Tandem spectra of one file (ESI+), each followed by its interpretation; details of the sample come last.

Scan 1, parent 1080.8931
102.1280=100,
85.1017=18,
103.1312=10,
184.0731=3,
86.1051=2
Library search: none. Formula: undetermined. Low-mass fragments fit 102.1280 C6H16N+, 85.1017 C6H13+. tR 15.4 min. Energy setting: 40.

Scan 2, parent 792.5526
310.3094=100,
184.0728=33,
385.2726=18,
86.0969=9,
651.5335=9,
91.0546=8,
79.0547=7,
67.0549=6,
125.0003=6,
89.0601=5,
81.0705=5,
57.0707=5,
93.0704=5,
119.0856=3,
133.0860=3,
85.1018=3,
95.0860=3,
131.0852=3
Ion formula C45H79NO8P+; adduct and structure open. tR 15.0 min. Energy setting: 40.

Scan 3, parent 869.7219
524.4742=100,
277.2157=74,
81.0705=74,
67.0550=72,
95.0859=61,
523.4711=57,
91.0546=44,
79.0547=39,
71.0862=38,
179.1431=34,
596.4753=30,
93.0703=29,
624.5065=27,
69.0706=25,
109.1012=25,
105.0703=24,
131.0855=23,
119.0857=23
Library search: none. Formula: undetermined. Low-mass fragments fit 131.0855 C10H11+, 119.0857 C9H11+, 109.1012 C8H13+, 105.0703 C8H9+, 95.0859 C7H11+, 93.0703 C7H9+, 91.0546 C7H7+, 81.0705 C6H9+, 79.0547 C6H7+, 71.0862 C5H11+, 69.0706 C5H9+, 67.0550 C5H7+. tR 15.5 min. Energy setting: 40.

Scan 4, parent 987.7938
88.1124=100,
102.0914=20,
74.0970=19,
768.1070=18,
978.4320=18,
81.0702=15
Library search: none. Formula: undetermined. Low-mass fragments fit 88.1124 C5H14N+, 81.0702 C6H9+, 74.0970 C4H12N+. The spectrum may be mixed. tR 15.4 min. Energy setting: 40.

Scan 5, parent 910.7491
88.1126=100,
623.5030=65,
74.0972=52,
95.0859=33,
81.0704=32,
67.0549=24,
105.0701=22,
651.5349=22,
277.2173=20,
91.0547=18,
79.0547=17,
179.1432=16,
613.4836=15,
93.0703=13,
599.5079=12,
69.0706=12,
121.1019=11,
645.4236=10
Tentative composition C57H100NO7+. This spectrum alone may not be enough to confirm it. Estimated probability 0.65. tR 15.3 min. Energy setting: 40.
Peaks:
651.5349 C43H71O4+
623.5030 C41H67O4+
613.4836 C39H65O5+
599.5079 C39H67O4+
277.2173 C18H29O2+
179.1432 C12H19O+
121.1019 C9H13+
105.0701 C8H9+
95.0859 C7H11+
93.0703 C7H9+
91.0547 C7H7+
81.0704 C6H9+
79.0547 C6H7+
69.0706 C5H9+
67.0549 C5H7+

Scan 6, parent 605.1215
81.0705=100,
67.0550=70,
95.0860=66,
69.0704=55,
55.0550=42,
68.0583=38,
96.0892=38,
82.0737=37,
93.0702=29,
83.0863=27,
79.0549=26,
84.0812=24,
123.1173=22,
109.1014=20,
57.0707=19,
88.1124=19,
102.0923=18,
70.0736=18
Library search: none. Formula: undetermined. Low-mass fragments fit 123.1173 C9H15+, 109.1014 C8H13+, 102.0923 C5H12NO+, 95.0860 C7H11+, 93.0702 C7H9+, 88.1124 C5H14N+, 84.0812 C5H10N+, 83.0863 C6H11+, 81.0705 C6H9+, 79.0549 C6H7+, 69.0704 C5H9+, 67.0550 C5H7+, 57.0707 C4H9+, 55.0550 C4H7+. The spectrum may be mixed. tR 15.2 min. Energy setting: 40.

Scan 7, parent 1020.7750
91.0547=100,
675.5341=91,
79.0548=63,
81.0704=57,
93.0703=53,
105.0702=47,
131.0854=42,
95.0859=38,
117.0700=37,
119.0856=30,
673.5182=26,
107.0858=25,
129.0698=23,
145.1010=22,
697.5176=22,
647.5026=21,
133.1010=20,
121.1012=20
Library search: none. Formula: undetermined. Low-mass fragments fit 145.1010 C11H13+, 133.1010 C10H13+, 131.0854 C10H11+, 129.0698 C10H9+, 121.1012 C9H13+, 119.0856 C9H11+, 117.0700 C9H9+, 107.0858 C8H11+, 105.0702 C8H9+, 95.0859 C7H11+, 93.0703 C7H9+, 91.0547 C7H7+, 81.0704 C6H9+, 79.0548 C6H7+. The spectrum may be mixed. tR 15.3 min. Energy setting: 40.

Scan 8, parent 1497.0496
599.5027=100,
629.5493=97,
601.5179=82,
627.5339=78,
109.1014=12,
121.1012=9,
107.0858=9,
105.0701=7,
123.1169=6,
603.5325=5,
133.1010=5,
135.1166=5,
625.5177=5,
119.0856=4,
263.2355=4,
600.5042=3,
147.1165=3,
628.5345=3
Ion formula C83H152NO17P2+; adduct and structure open. Some main peaks are unassigned, so the spectrum may be mixed. tR 15.6 min. Energy setting: 40.

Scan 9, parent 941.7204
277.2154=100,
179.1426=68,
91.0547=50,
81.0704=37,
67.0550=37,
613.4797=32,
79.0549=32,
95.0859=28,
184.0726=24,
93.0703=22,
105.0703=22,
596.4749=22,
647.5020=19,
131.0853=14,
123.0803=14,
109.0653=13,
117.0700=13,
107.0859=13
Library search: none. Formula: undetermined. Low-mass fragments fit 131.0853 C10H11+, 117.0700 C9H9+, 107.0859 C8H11+, 105.0703 C8H9+, 95.0859 C7H11+, 93.0703 C7H9+, 91.0547 C7H7+, 81.0704 C6H9+, 79.0549 C6H7+, 67.0550 C5H7+. tR 15.0 min. Energy setting: 40.

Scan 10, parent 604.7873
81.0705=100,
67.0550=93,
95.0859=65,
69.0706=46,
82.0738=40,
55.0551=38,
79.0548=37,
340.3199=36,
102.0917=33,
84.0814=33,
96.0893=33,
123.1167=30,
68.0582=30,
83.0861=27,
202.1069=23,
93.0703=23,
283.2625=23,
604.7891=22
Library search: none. Formula: undetermined. Low-mass fragments fit 123.1167 C9H15+, 95.0859 C7H11+, 93.0703 C7H9+, 84.0814 C5H10N+, 83.0861 C6H11+, 81.0705 C6H9+, 79.0548 C6H7+, 69.0706 C5H9+, 67.0550 C5H7+, 55.0551 C4H7+. The spectrum may be mixed. tR 15.2 min. Energy setting: 40.

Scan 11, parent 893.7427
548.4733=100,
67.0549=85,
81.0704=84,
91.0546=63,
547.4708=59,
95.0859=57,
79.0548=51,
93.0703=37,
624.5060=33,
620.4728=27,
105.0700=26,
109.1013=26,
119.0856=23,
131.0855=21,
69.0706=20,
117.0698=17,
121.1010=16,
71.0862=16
Ion formula C57H98NO6+; adduct and structure open. The selected precursor is its M+1 isotope peak. Estimated probability 0.98. tR 15.3 min. Energy setting: 40.

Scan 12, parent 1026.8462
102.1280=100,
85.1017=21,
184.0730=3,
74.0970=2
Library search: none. Formula: undetermined. Low-mass fragments fit 102.1280 C6H16N+, 85.1017 C6H13+. tR 15.1 min. Energy setting: 40.

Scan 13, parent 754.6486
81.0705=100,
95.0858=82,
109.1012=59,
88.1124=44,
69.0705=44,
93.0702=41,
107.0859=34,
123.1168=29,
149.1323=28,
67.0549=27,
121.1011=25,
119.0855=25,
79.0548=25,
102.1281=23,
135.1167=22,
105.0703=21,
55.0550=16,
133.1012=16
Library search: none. Tentative formulas, best first: C52H84NO2+ (score 0.55, explains 100%); C45H89NO5P+ (score 0.13, explains 100%). Assuming C52H84NO2+: assigned ions: 149.1323 C11H17+, 135.1167 C10H15+, 133.1012 C10H13+, 123.1168 C9H15+, 121.1011 C9H13+, 119.0855 C9H11+, 109.1012 C8H13+, 107.0859 C8H11+, 105.0703 C8H9+, 95.0858 C7H11+, 93.0702 C7H9+, 81.0705 C6H9+, 79.0548 C6H7+, 69.0705 C5H9+, 67.0549 C5H7+, 55.0550 C4H7+. tR 15.1 min. Energy setting: 40.

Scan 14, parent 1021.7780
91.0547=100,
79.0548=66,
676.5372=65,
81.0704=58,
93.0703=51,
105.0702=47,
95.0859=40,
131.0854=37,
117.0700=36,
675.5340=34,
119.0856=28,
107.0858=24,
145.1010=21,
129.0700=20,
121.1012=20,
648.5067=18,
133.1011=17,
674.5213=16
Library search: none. Formula: undetermined. Low-mass fragments fit 145.1010 C11H13+, 133.1011 C10H13+, 131.0854 C10H11+, 129.0700 C10H9+, 121.1012 C9H13+, 119.0856 C9H11+, 117.0700 C9H9+, 107.0858 C8H11+, 105.0702 C8H9+, 95.0859 C7H11+, 93.0703 C7H9+, 91.0547 C7H7+, 81.0704 C6H9+, 79.0548 C6H7+. The spectrum may be mixed. tR 15.3 min. Energy setting: 40.

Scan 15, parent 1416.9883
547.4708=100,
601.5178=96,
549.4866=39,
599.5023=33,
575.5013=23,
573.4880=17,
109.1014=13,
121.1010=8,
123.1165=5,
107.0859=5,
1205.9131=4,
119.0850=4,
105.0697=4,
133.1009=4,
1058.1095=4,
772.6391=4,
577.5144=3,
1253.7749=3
Tentative composition C77H144NO17P2+. Some main peaks are unassigned, so the spectrum may be mixed. tR 15.2 min. Energy setting: 40.

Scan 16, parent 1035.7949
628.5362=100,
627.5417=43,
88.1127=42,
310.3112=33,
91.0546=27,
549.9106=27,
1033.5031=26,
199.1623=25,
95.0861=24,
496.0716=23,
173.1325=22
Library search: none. Formula: undetermined. Low-mass fragments fit 173.1325 C13H17+, 95.0861 C7H11+, 91.0546 C7H7+, 88.1127 C5H14N+. The spectrum may be mixed. tR 15.1 min. Energy setting: 40.

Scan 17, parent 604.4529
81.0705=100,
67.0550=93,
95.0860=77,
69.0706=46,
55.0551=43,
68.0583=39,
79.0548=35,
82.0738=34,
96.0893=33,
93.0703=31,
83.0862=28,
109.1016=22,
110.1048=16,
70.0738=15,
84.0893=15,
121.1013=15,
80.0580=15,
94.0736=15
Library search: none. Tentative formulas, best first: C36H62NO6+ (score 0.17, explains 67%). Low-mass fragments fit 121.1013 C9H13+, 109.1016 C8H13+, 95.0860 C7H11+, 93.0703 C7H9+, 83.0862 C6H11+, 81.0705 C6H9+, 79.0548 C6H7+, 69.0706 C5H9+, 67.0550 C5H7+, 55.0551 C4H7+. The spectrum may be mixed. tR 15.2 min. Energy setting: 40.

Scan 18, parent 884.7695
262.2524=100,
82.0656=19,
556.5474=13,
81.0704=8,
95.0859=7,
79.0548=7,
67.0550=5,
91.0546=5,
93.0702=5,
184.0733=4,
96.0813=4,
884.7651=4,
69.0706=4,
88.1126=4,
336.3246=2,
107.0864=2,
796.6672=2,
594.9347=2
Likely the lipid HexCer 50:3;O2 (C56H105NO8, [M+H-2H2O]+). Estimated probability 0.77. tR 15.3 min. Energy setting: 40.
Peaks:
884.7651 C56H102NO6+ precursor
556.5474 C38H70NO+
262.2524 C18H32N+
95.0859 C7H11+
93.0702 C7H9+
91.0546 C7H7+
82.0656 C5H8N+
81.0704 C6H9+
79.0548 C6H7+
67.0550 C5H7+

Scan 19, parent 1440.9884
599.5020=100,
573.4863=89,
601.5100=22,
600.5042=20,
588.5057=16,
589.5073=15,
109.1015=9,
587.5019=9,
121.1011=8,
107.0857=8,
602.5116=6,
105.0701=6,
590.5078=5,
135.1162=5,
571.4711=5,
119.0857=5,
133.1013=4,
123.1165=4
Tentative composition C79H144NO17P2+. Some main peaks are unassigned, so the spectrum may be mixed. tR 15.1 min. Energy setting: 40.

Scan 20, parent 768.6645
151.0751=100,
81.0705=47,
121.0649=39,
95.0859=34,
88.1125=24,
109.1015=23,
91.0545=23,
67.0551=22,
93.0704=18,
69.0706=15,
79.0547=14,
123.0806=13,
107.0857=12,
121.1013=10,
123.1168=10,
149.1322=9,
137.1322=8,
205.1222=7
Tentative composition C53H86NO2+. This scan alone may not settle the call. Estimated probability 0.73. tR 15.5 min. Energy setting: 40.
Peaks:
205.1222 C13H17O2+
151.0751 C9H11O2+
149.1322 C11H17+
137.1322 C10H17+
123.1168 C9H15+
123.0806 C8H11O+
121.1013 C9H13+
121.0649 C8H9O+
109.1015 C8H13+
107.0857 C8H11+
95.0859 C7H11+
93.0704 C7H9+
91.0545 C7H7+
81.0705 C6H9+
79.0547 C6H7+
69.0706 C5H9+
67.0551 C5H7+

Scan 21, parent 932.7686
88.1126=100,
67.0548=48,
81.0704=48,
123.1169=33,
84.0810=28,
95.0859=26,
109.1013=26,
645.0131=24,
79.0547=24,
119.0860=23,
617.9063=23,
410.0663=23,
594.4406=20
Tentative composition C60H102NO6+. Estimated probability 0.71. tR 15.0 min. Energy setting: 40.
Peaks:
123.1169 C9H15+
119.0860 C9H11+
109.1013 C8H13+
95.0859 C7H11+
81.0704 C6H9+
79.0547 C6H7+
67.0548 C5H7+

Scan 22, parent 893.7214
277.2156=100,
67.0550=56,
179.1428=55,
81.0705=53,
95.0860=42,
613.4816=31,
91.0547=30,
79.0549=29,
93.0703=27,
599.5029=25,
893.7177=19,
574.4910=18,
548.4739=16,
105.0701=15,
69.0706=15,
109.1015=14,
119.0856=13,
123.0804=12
Tentative composition C55H98NaO7+. tR 15.2 min. Energy setting: 40.
Peaks:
893.7177 C55H98NaO7+ precursor
179.1428 C12H19O+
123.0804 C8H11O+
119.0856 C9H11+
109.1015 C8H13+
105.0701 C8H9+
95.0860 C7H11+
93.0703 C7H9+
91.0547 C7H7+
81.0705 C6H9+
79.0549 C6H7+
69.0706 C5H9+
67.0550 C5H7+

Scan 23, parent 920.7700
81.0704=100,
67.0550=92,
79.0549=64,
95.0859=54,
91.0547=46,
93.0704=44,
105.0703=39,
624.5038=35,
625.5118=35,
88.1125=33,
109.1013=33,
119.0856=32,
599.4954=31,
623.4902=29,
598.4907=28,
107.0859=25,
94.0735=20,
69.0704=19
Tentative composition C59H102NO6+. Estimated probability 0.75. tR 15.1 min. Energy setting: 40.
Peaks:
625.5118 C40H67NO4+•
624.5038 C40H66NO4+
623.4902 C40H65NO4+•
599.4954 C38H65NO4+•
119.0856 C9H11+
109.1013 C8H13+
107.0859 C8H11+
105.0703 C8H9+
95.0859 C7H11+
93.0704 C7H9+
91.0547 C7H7+
81.0704 C6H9+
79.0549 C6H7+
69.0704 C5H9+
67.0550 C5H7+

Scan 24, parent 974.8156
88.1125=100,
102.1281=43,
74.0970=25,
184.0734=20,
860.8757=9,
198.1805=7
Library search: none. Formula: undetermined. Low-mass fragments fit 102.1281 C6H16N+, 88.1125 C5H14N+, 74.0970 C4H12N+. tR 15.0 min. Energy setting: 40.

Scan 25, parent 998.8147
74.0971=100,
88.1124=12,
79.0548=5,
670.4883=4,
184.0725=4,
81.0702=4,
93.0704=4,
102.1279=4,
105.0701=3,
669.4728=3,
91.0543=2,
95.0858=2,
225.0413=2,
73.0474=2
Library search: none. Formula: undetermined. Low-mass fragments fit 88.1124 C5H14N+, 74.0971 C4H12N+. tR 15.1 min. Energy setting: 40.

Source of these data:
Sample origin: Mus musculus
Instrument: Thermo Q Exactive Plus Orbitrap
Material: heart
Time: 3 days post-surgery
Method: positive ion mode, reversed phase C18
Treatment: sham surgery (control)
Genotype: Fgf21 floxed control (wild type)
Sample: surgery: Sham
Dataset: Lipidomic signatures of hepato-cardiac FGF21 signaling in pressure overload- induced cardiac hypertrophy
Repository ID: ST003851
